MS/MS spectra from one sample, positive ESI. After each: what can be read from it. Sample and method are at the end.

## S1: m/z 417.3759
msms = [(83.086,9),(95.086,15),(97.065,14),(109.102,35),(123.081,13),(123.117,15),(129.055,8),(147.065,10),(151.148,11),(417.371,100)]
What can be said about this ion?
Small ions: 151.148 C11H19+, 129.055 C6H9O3+, 109.102 C8H13+, 97.065 C6H9O+, 95.086 C7H11+, 83.086 C6H11+. No formula scored well. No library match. Retention time: 511 s.

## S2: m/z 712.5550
msms = [(83.086,9,"C6H11+"),(85.102,30,"C6H13+"),(89.060,100),(97.102,15,"C7H13+"),(111.117,7,"C8H15+"),(117.091,9,"C6H13O2+"),(133.086,47),(177.112,12),(205.107,12),(712.558,29,"precursor")]
Best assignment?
Ion C37H78NO11+, likely [M+NH4]+ of C37H74O11; structure open. Estimated probability 0.81. Retention time: 524 s.

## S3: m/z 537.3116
msms = [(83.086,11,"C6H11+"),(95.086,12,"C7H11+"),(97.102,11,"C7H13+"),(109.102,15,"C8H13+"),(123.117,25),(137.096,10),(327.078,100,"C18H16O4P+"),(397.156,58,"C23H26O4P+"),(467.235,55,"C28H36O4P+ (loss of C5H10)"),(537.314,84,"precursor")]
Which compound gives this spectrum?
Ion C33H46O4P+, likely [M+H]+ of C33H45O4P; structure open. Estimated probability 0.71. Retention time: 539 s.
Chance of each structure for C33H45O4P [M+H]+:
tris[4-(2-methylbutan-2-yl)phenyl] phosphate, CCC(C)(C)c1ccc(OP(=O)(Oc2ccc(C(C)(C)CC)cc2)Oc2ccc(C(C)(C)CC)cc2)cc1: 49%
tris[2-(2-methylbutan-2-yl)phenyl] phosphate, CCC(C)(C)c1ccccc1OP(=O)(Oc1ccccc1C(C)(C)CC)Oc1ccccc1C(C)(C)CC: 3%
tris(4-pentan-3-ylphenyl) phosphate, CCC(CC)c1ccc(OP(=O)(Oc2ccc(C(CC)CC)cc2)Oc2ccc(C(CC)CC)cc2)cc1: 3%
something else: 45%

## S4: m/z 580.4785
msms = [(83.086,9,"C6H11+"),(85.102,22,"C6H13+"),(89.060,100),(97.102,14,"C7H13+"),(133.086,57),(177.112,14),(283.175,19),(341.342,7,"C22H45O2+"),(535.457,31,"C30H63O7+ (loss of CH3NO)"),(580.472,16)]
Which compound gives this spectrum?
Ion C31H66NO8+, likely [M+NH4]+ of C31H62O8; structure open. Estimated probability 0.85. Retention time: 529 s.

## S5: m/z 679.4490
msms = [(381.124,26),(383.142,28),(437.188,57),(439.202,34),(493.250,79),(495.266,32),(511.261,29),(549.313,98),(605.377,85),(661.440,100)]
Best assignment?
Neutral losses: H2O to 661.440. No formula scored well. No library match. Retention time: 559 s.

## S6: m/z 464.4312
msms = [(83.086,5,"C6H11+"),(85.102,16,"C6H13+"),(89.060,100),(97.102,5,"C7H13+"),(107.071,7,"C4H11O3+"),(133.086,45),(151.097,8,"C6H15O4+"),(177.112,12),(195.123,42,"C8H19O5+"),(447.404,53,"C26H55O5+ (loss of NH3)")]
What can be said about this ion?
Tentatively 2-[2-[2-(2-octadecoxyethoxy)ethoxy]ethoxy]ethanol, CCCCCCCCCCCCCCCCCCOCCOCCOCCOCCO or a related isomer (C26H54O5, [M+NH4]+). Class: Organooxygen compounds. Estimated probability 0.69. Retention time: 516 s.
Chance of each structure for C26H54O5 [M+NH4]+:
2-[2-[2-(2-octadecoxyethoxy)ethoxy]ethoxy]ethanol, CCCCCCCCCCCCCCCCCCOCCOCCOCCOCCO: 69%
something else: 31%

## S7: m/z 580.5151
msms = [(83.086,15,"C6H11+"),(85.102,18,"C6H13+"),(89.060,100),(109.102,14,"C8H13+"),(123.081,14),(133.086,49),(177.112,13),(283.176,13,"C12H27O7+"),(535.458,28,"C30H63O7+ (loss of C2H7N)"),(580.514,39,"precursor")]
Which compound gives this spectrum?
Ion C32H70NO7+, likely [M+NH4]+ of C32H66O7; structure open. Estimated probability 0.80. Retention time: 514 s.
Chance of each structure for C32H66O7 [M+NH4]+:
CCCCCCCCCCCCCCCCCCCCOCCOCCOCCOCCOCCOCCO (in silico): 16%
CCCCCCCCCCCCCCCCCCOCCOCCOCCOCCOCCOCCOCC: 3%
something else: 81%

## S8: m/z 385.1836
msms = [(97.065,13,"C6H9O+"),(123.042,53),(137.058,46,"C6H10NaO2+"),(181.083,21,"C8H14NaO3+"),(195.100,22,"C9H16NaO3+"),(197.079,24,"C8H14NaO4+"),(237.111,13,"C11H18NaO4+"),(255.120,100,"C11H20NaO5+"),(311.147,18,"C14H24NaO6+ (loss of C3H6O2)"),(385.183,60,"precursor")]
Identity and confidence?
Tentative composition C17H30NaO8+. Estimated probability 0.60. Retention time: 567 s.

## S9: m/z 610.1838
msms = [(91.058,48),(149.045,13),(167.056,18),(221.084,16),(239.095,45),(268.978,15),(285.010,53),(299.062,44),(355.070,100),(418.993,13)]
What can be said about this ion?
Reads as siloxane background ion. Estimated probability 0.95. Retention time: 545 s.

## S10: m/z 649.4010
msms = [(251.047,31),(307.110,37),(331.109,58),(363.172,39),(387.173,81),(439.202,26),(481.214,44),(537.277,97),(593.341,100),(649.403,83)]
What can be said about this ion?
Neutral losses: C4H8 to 593.341. Tentative formulas, best first: C40H58O5P+, score 0.21. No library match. Retention time: 565 s.

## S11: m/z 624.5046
msms = [(85.102,23,"C6H13+"),(89.060,100),(97.102,11,"C7H13+"),(111.117,9,"C8H15+"),(133.086,55),(177.112,17),(205.107,8,"C9H17O5+"),(327.202,15,"C14H31O8+"),(579.484,20,"C32H67O8+ (loss of CH3NO)"),(624.507,27,"precursor")]
What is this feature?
Tentative composition C33H70NO9+. Estimated probability 0.83. Retention time: 528 s.

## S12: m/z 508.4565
msms = [(83.086,5,"C6H11+"),(85.102,16,"C6H13+"),(89.060,100),(97.102,8,"C7H13+"),(133.086,57),(151.097,5,"C6H15O4+"),(177.112,10),(239.149,21,"C10H23O6+"),(341.342,4),(491.431,31,"C28H59O6+ (loss of NH3)")]
Annotation?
Tentatively 2-[2-[2-[2-(2-octadecoxyethoxy)ethoxy]ethoxy]ethoxy]ethanol, CCCCCCCCCCCCCCCCCCOCCOCCOCCOCCOCCO or a related isomer (C28H58O6, [M+NH4]+). Class: Organooxygen compounds. Estimated probability 0.60. Retention time: 515 s.
Chance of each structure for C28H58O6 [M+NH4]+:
2-[2-[2-[2-(2-octadecoxyethoxy)ethoxy]ethoxy]ethoxy]ethanol, CCCCCCCCCCCCCCCCCCOCCOCCOCCOCCOCCO: 60%
something else: 40%

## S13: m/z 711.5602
msms = [(83.086,6,"C6H11+"),(85.102,17,"C6H13+"),(87.045,10,"C4H7O2+"),(89.060,100),(97.102,9,"C7H13+"),(111.117,4,"C8H15+"),(117.091,8,"C6H13O2+"),(131.070,3),(133.086,50),(177.112,14)]
What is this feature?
Ion C38H79O11+, likely [M+H]+ of C38H78O11; structure open. Class: Organooxygen compounds. Estimated probability 0.87. Retention time: 506 s.
Chance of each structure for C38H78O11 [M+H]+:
CCCCCCCCCCCCOCCOCCOCCOCCOCCOCCOCCOCCOCCOCCOCCCCCC: 15%
CCCCCCCCCCCCOCC(C)OCC(C)OCC(C)OCC(C)OCC(C)OCC(C)OCCOCCOCCOCCO: 15%
CCCCCCCCCCCCCCCCCCOCCOCCOCCOCCOCCOCCOCCOCCOCCOCCO: 10%
something else: 60%

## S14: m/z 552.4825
msms = [(83.086,6,"C6H11+"),(85.102,17,"C6H13+"),(89.060,100),(97.102,7,"C7H13+"),(111.117,4,"C8H15+"),(133.086,54),(177.112,17),(283.175,13,"C12H27O7+"),(341.342,5),(535.457,19,"C30H63O7+ (loss of NH3)")]
Which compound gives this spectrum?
Likely CCCCCCCCCCCCCCCCCCOCCOCCOCCOCCOCCOCCO or a close isomer (C30H62O7, [M+NH4]+). Class: Organooxygen compounds. Estimated probability 0.71. Retention time: 513 s.
Chance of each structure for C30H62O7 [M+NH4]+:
CCCCCCCCCCCCCCCCCCOCCOCCOCCOCCOCCOCCO: 71%
something else: 29%

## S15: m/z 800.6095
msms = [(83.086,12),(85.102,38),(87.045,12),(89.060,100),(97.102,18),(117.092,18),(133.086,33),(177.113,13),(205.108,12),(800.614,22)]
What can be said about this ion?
Small ions: 133.086 C6H13O3+, 117.092 C6H13O2+, 97.102 C7H13+, 89.060 C4H9O2+, 87.045 C4H7O2+, 85.102 C6H13+, 83.086 C6H11+. Possible markers: 133.086 (polyethylene glycol unit), 89.060 (polyethylene glycol unit). No formula scored well. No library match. Retention time: 520 s.

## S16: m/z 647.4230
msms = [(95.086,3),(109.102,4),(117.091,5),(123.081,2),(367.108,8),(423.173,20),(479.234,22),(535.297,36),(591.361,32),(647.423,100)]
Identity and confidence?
Neutral losses: C4H8 to 591.361. Small ions: 117.091 C6H13O2+, 109.102 C8H13+, 95.086 C7H11+. Tentative formulas, best first: C30H63O14+, score 0.44. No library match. Retention time: 551 s.

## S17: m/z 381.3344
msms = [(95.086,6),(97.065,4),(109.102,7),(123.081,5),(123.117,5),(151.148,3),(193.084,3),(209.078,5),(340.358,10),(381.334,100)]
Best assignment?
Small ions: 151.148 C11H19+, 109.102 C8H13+, 97.065 C6H9O+, 95.086 C7H11+. No formula scored well. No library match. Retention time: 519 s.

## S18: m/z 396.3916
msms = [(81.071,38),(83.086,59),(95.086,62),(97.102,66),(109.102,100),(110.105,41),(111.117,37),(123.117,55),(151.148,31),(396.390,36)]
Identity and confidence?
Small ions: 151.148 C11H19+, 111.117 C8H15+, 109.102 C8H13+, 97.102 C7H13+, 95.086 C7H11+, 83.086 C6H11+, 81.071 C6H9+. No formula scored well. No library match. Retention time: 514 s.

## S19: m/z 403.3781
msms = [(85.102,18,"C6H13+"),(89.060,100),(97.065,4,"C6H9O+"),(97.102,4),(107.071,4),(109.102,3),(123.081,3),(133.086,24),(151.097,41,"C6H15O4+"),(255.121,4)]
What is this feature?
Tentatively 2-[2-(2-octadecoxyethoxy)ethoxy]ethanol, CCCCCCCCCCCCCCCCCCOCCOCCOCCO or a related isomer (C24H50O4, [M+H]+). Estimated probability 0.58. Retention time: 518 s.
Chance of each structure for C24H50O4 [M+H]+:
2-[2-(2-octadecoxyethoxy)ethoxy]ethanol, CCCCCCCCCCCCCCCCCCOCCOCCOCCO: 58%
CC(C)CCCCCCCCCCCCCCCOCCOCCOCCO (in silico): 4%
something else: 38%

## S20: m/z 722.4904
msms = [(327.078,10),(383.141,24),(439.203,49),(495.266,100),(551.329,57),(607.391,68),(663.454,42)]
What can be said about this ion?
Tentative formulas, best first: C44H69NO5P+, score 0.10. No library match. Retention time: 581 s.

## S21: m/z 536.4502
msms = [(85.102,22,"C6H13+"),(89.060,100),(97.065,7,"C6H9O+"),(97.102,12,"C7H13+"),(111.117,8,"C8H15+"),(133.086,58),(177.113,10),(239.149,33,"C10H23O6+"),(491.431,47,"C28H59O6+ (loss of CH3NO)"),(536.456,7,"precursor")]
Annotation?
Ion C29H62NO7+, likely [M+NH4]+ of C29H58O7; structure open. Estimated probability 0.86. Retention time: 532 s.

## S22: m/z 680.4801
msms = [(109.102,4),(327.078,16),(383.141,37,"C22H24O4P+"),(439.204,54,"C26H32O4P+"),(495.266,100,"C30H40O4P+"),(495.339,5),(551.328,52,"C34H48O4P+"),(607.391,70,"C38H56O4P+ (loss of C4H11N)"),(607.488,4),(663.455,50,"C42H64O4P+ (loss of NH3)")]
Best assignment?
Tentatively Tris(2,4-di-tert-butylphenyl)phosphate, CC(C)(C)c1ccc(OP(=O)(Oc2ccc(C(C)(C)C)cc2C(C)(C)C)Oc2ccc(C(C)(C)C)cc2C(C)(C)C)c(C(C)(C)C)c1 (C42H63O4P, [M+NH4]+). Estimated probability 0.69. Retention time: 578 s.
Chance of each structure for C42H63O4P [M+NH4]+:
Tris(2,4-di-tert-butylphenyl)phosphate, CC(C)(C)c1ccc(OP(=O)(Oc2ccc(C(C)(C)C)cc2C(C)(C)C)Oc2ccc(C(C)(C)C)cc2C(C)(C)C)c(C(C)(C)C)c1: 69%
something else: 31%

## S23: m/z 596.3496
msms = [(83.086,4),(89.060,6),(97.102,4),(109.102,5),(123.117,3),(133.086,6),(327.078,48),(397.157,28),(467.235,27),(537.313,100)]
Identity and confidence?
Small ions: 133.086 C6H13O3+, 109.102 C8H13+, 89.060 C4H9O2+. No formula scored well. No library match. Retention time: 539 s.

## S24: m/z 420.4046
msms = [(85.102,31,"C6H13+"),(89.060,100),(97.066,6,"C6H9O+"),(97.102,4,"C7H13+"),(107.071,6,"C4H11O3+"),(133.086,26),(149.023,19),(150.027,6),(151.097,67,"C6H15O4+"),(403.378,15,"C24H51O4+ (loss of NH3)")]
What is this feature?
Tentatively 2-[2-(2-octadecoxyethoxy)ethoxy]ethanol, CCCCCCCCCCCCCCCCCCOCCOCCOCCO or a related isomer (C24H50O4, [M+NH4]+). Class: Organooxygen compounds. Estimated probability 0.64. Retention time: 518 s.
Chance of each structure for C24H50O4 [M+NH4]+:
2-[2-(2-octadecoxyethoxy)ethoxy]ethanol, CCCCCCCCCCCCCCCCCCOCCOCCOCCO: 64%
CC(C)CCCCCCCCCCCCCCCOCCOCCOCCO (in silico): 3%
something else: 33%

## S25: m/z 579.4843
msms = [(83.086,7,"C6H11+"),(85.102,17,"C6H13+"),(89.060,100),(95.086,6,"C7H11+"),(97.102,12,"C7H13+"),(109.101,9,"C8H13+"),(123.081,7),(123.117,6),(133.086,47),(177.112,10)]
Identity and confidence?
Ion C32H67O8+, likely [M+H]+ of C32H66O8; structure open. Estimated probability 0.74. Retention time: 512 s.
Chance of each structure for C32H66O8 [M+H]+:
CCCCCCCCCCCCCCCCCCOCCOCCOCCOCCOCCOCCOCCO: 46%
something else: 54%

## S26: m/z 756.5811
msms = [(83.086,15,"C6H11+"),(85.102,44,"C6H13+"),(89.060,100,"C4H9O2+"),(97.102,16,"C7H13+"),(117.055,10,"C5H9O3+"),(117.091,19,"C6H13O2+"),(133.086,50,"C6H13O3+"),(177.113,19,"C8H17O4+"),(205.107,23,"C9H17O5+"),(756.584,49,"precursor")]
Best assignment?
Ion C39H82NO12+, likely [M+NH4]+ of C39H78O12; structure open. Estimated probability 0.81. Retention time: 522 s.

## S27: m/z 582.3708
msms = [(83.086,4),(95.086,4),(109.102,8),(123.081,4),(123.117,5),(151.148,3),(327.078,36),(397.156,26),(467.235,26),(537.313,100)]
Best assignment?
Neutral losses: C2H7N to 537.313. Small ions: 109.102 C8H13+. Tentative formulas, best first: C35H53NO4P+, score 0.11. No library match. Retention time: 539 s.

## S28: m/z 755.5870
msms = [(83.086,5,"C6H11+"),(85.102,16,"C6H13+"),(87.045,11,"C4H7O2+"),(89.060,100,"C4H9O2+"),(97.102,9,"C7H13+"),(111.117,4,"C8H15+"),(117.091,10,"C6H13O2+"),(131.070,3),(133.086,49,"C6H13O3+"),(177.112,12,"C8H17O4+")]
What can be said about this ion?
Ion C40H83O12+, likely [M+H]+ of C40H82O12; structure open. Estimated probability 0.86. Retention time: 504 s.
Chance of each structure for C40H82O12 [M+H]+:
CCCCCCCCCCCCOCCOCCOCCOCCOCCOCCOCCOCCOCCOCCOCCOCCCCCC: 30%
CCCCCCCCCCCCOCC(C)OCC(C)OCC(C)OCC(C)OCC(C)OCC(C)OCCOCCOCCOCCOCCO: 8%
CCCCCCCCCCCCCCCCCCOCCOCCOCCOCCOCCOCCOCCOCCOCCOCCOCCO: 3%
something else: 59%

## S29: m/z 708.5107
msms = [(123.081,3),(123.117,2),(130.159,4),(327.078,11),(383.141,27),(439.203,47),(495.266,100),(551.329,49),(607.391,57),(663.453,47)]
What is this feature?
Neutral losses: C2H7N to 663.453. Tentative formulas, best first: C37H76NO7P2+, score 0.19. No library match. Retention time: 577 s.

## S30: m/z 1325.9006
msms = [(251.046,2),(327.077,11,"C11H21O7P2+"),(383.141,30),(439.203,59),(495.266,100),(524.255,2),(551.329,61),(607.392,72),(663.454,51),(1197.253,2)]
Identity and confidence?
Likely Tris(2,4-di-tert-butylphenyl)phosphate, CC(C)(C)c1ccc(OP(=O)(Oc2ccc(C(C)(C)C)cc2C(C)(C)C)Oc2ccc(C(C)(C)C)cc2C(C)(C)C)c(C(C)(C)C)c1 (C42H63O4P, [2M+H]+). This ion alone may not settle the call. Estimated probability 0.74. Retention time: 582 s.

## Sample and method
Mass spectrometer: Q Exactive
Run type: blank
Method: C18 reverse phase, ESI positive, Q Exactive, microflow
Project: 09182020 Mouse diet study microflow
